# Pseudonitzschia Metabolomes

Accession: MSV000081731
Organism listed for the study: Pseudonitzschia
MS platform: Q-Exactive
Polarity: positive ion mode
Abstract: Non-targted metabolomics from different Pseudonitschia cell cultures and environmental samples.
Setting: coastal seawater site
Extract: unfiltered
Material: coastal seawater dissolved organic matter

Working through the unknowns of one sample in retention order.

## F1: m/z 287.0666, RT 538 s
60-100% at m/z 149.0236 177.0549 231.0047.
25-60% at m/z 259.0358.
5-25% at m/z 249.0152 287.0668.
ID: No formula scored well. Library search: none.

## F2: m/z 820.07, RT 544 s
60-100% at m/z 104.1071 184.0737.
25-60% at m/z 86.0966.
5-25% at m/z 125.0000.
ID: Small ions: 104.1071 C5H14NO+, 86.0966 C5H12N+. No formula scored well. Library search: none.

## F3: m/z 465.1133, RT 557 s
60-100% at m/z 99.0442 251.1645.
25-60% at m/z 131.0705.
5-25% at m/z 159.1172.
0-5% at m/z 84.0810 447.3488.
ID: Small ions: 159.1172 C12H15+, 131.0705 C6H11O3+, 99.0442 C5H7O2+. No formula scored well. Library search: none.

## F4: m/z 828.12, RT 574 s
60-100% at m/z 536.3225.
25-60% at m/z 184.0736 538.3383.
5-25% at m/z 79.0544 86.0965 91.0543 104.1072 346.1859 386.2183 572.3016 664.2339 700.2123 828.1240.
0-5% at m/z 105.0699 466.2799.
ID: Small ions: 104.1072 C5H14NO+, 91.0543 C7H7+, 86.0965 C5H12N+, 79.0544 C6H7+. No formula scored well. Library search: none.

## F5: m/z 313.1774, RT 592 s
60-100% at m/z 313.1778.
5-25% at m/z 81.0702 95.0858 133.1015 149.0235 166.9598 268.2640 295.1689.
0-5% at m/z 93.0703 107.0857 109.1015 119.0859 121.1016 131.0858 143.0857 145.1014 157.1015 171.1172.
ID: Small ions: 171.1172 C13H15+, 157.1015 C12H13+, 145.1014 C11H13+, 143.0857 C11H11+, 133.1015 C10H13+, 131.0858 C10H11+, 121.1016 C9H13+, 119.0859 C9H11+, 109.1015 C8H13+, 107.0857 C8H11+, 95.0858 C7H11+, 93.0703 C7H9+, 81.0702 C6H9+. No formula scored well. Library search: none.

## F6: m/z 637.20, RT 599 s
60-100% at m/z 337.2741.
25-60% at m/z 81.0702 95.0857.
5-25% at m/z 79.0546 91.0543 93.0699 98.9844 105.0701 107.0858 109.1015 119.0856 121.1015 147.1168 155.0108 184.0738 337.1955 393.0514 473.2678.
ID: Small ions: 147.1168 C11H15+, 121.1015 C9H13+, 119.0856 C9H11+, 109.1015 C8H13+, 107.0858 C8H11+, 105.0701 C8H9+, 95.0857 C7H11+, 93.0699 C7H9+, 91.0543 C7H7+, 81.0702 C6H9+, 79.0546 C6H7+. No formula scored well. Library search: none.

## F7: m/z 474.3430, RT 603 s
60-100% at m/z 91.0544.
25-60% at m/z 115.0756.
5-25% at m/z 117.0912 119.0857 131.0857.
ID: Small ions: 131.0857 C10H11+, 119.0857 C9H11+, 117.0912 C6H13O2+, 115.0756 C6H11O2+, 91.0544 C7H7+. No formula scored well. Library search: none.

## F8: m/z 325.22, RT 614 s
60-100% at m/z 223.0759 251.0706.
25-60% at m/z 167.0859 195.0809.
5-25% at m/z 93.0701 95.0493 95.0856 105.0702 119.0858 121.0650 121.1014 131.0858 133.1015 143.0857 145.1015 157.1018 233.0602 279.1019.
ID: Small ions: 133.1015 C10H13+, 121.1014 C9H13+, 121.0650 C8H9O+, 119.0858 C9H11+, 105.0702 C8H9+, 95.0856 C7H11+, 95.0493 C6H7O+, 93.0701 C7H9+. No formula scored well. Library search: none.

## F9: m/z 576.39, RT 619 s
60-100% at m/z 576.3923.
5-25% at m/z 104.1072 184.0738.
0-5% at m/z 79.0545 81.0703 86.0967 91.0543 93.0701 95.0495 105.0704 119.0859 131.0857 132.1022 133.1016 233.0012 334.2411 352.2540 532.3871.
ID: Small ions: 133.1016 C10H13+, 132.1022 C6H14NO2+, 131.0857 C10H11+, 119.0859 C9H11+, 105.0704 C8H9+, 104.1072 C5H14NO+, 95.0495 C6H7O+, 93.0701 C7H9+, 91.0543 C7H7+, 86.0967 C5H12N+, 81.0703 C6H9+, 79.0545 C6H7+. No formula scored well. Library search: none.

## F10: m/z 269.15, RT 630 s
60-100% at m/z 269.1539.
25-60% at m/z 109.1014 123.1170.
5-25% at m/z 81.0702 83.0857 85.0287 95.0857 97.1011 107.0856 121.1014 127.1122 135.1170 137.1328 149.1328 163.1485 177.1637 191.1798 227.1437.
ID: Small ions: 163.1485 C12H19+, 149.1328 C11H17+, 137.1328 C10H17+, 135.1170 C10H15+, 127.1122 C8H15O+, 123.1170 C9H15+, 121.1014 C9H13+, 109.1014 C8H13+, 107.0856 C8H11+, 97.1011 C7H13+, 95.0857 C7H11+, 85.0287 C4H5O2+, 83.0857 C6H11+, 81.0702 C6H9+. No formula scored well. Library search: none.

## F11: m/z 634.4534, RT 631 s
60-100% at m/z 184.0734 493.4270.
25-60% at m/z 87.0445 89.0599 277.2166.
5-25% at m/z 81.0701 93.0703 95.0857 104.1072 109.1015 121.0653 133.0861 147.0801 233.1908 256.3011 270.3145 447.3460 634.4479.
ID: Small ions: 133.0861 C6H13O3+, 121.0653 C8H9O+, 109.1015 C8H13+, 104.1072 C5H14NO+, 95.0857 C7H11+, 93.0703 C7H9+, 89.0599 C4H9O2+, 87.0445 C4H7O2+, 81.0701 C6H9+. No formula scored well. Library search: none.

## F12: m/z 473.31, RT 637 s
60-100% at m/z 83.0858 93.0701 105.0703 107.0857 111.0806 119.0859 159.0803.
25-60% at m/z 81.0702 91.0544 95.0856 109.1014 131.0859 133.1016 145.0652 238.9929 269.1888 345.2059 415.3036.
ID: Small ions: 133.1016 C10H13+, 131.0859 C10H11+, 119.0859 C9H11+, 111.0806 C7H11O+, 109.1014 C8H13+, 107.0857 C8H11+, 105.0703 C8H9+, 95.0856 C7H11+, 93.0701 C7H9+, 91.0544 C7H7+, 83.0858 C6H11+, 81.0702 C6H9+. No formula scored well. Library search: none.

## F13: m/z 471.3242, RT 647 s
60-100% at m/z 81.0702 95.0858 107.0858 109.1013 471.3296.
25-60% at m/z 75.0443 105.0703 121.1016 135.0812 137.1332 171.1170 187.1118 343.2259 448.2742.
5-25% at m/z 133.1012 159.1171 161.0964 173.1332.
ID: Small ions: 173.1332 C13H17+, 171.1170 C13H15+, 159.1171 C12H15+, 137.1332 C10H17+, 135.0812 C9H11O+, 133.1012 C10H13+, 121.1016 C9H13+, 109.1013 C8H13+, 107.0858 C8H11+, 105.0703 C8H9+, 95.0858 C7H11+, 81.0702 C6H9+, 75.0443 C3H7O2+. No formula scored well. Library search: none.

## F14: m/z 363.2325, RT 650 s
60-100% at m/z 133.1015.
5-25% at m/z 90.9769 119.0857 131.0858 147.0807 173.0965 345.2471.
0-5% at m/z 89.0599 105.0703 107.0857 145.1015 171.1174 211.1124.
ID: Small ions: 133.1015 C10H13+, 131.0858 C10H11+, 119.0857 C9H11+. No formula scored well. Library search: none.

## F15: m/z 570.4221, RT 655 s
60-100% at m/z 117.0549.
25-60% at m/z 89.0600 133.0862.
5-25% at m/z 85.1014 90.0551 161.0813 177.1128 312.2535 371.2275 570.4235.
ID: Small ions: 133.0862 C6H13O3+, 117.0549 C5H9O3+, 90.0551 C3H8NO2+, 89.0600 C4H9O2+, 85.1014 C6H13+. No formula scored well. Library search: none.

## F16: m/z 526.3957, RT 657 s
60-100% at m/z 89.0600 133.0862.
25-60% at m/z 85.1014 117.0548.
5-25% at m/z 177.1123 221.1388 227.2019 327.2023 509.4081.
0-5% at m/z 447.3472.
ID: Small ions: 133.0862 C6H13O3+, 117.0548 C5H9O3+, 89.0600 C4H9O2+, 85.1014 C6H13+. No formula scored well. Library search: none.

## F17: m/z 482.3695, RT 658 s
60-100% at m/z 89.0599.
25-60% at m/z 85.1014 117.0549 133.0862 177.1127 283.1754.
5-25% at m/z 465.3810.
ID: Small ions: 133.0862 C6H13O3+, 117.0549 C5H9O3+, 89.0599 C4H9O2+, 85.1014 C6H13+. No formula scored well. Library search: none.

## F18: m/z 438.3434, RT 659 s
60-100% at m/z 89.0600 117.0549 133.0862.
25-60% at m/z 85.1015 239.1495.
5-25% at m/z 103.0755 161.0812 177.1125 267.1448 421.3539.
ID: Small ions: 133.0862 C6H13O3+, 117.0549 C5H9O3+, 103.0755 C5H11O2+, 89.0600 C4H9O2+, 85.1015 C6H13+. No formula scored well. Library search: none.

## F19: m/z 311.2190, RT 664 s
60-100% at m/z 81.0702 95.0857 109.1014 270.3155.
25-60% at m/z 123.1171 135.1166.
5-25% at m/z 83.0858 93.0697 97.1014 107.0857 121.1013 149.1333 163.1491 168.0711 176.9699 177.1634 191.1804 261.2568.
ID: Small ions: 109.1014 C8H13+, 107.0857 C8H11+, 97.1014 C7H13+, 95.0857 C7H11+, 93.0697 C7H9+, 83.0858 C6H11+, 81.0702 C6H9+. No formula scored well. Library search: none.

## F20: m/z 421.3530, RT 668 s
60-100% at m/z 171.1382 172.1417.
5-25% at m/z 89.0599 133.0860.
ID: Small ions: 171.1382 C10H19O2+, 89.0599 C4H9O2+. No formula scored well. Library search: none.

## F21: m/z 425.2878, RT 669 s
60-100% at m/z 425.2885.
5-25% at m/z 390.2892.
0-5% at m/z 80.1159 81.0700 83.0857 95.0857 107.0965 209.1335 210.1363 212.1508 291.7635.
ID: Small ions: 95.0857 C7H11+, 83.0857 C6H11+, 81.0700 C6H9+. No formula scored well. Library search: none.

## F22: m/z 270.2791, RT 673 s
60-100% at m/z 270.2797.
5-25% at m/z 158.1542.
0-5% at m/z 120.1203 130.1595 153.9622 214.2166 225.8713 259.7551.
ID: Small ions: 158.1542 C9H20NO+, 130.1595 C8H20N+. No formula scored well. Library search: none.

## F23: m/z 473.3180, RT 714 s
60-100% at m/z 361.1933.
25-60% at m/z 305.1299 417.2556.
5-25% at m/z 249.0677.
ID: No formula scored well. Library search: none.

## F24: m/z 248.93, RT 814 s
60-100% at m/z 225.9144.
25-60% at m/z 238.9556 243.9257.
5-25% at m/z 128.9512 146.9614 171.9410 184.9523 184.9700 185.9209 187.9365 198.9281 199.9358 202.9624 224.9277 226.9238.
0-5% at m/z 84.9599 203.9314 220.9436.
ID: Likely inorganic or metal-containing ion.

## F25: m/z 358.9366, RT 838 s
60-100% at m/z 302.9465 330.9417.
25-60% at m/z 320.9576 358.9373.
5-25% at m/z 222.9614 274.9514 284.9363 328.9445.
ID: Likely inorganic or metal-containing ion.
